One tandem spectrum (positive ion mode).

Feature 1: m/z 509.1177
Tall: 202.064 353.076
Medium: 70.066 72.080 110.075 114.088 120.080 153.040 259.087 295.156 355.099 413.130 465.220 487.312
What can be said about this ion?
Fragments with one fitting formula: 72.080 C4H10N+, 70.066 C4H8N+. Often a marker: 70.066 (proline immonium); isomers are possible. No confident formula. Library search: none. Eluted at 386 s.

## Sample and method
Species: Haliotis discus hannai
MS platform: ABI Sciex 5600 TripleTOF
Treatment: 31 °C acute heat for 3 hours
Acclimation: 30 °C for 62 days
Method: positive ion mode, HILIC
Material: hepatopancreas
Sample metadata: chromatography: HILIC; Acquity UPLC BEH Amide (100 x 2.1mm, 1.7µm); heat exposure: group H exposure to 31°C for 3hours
Title: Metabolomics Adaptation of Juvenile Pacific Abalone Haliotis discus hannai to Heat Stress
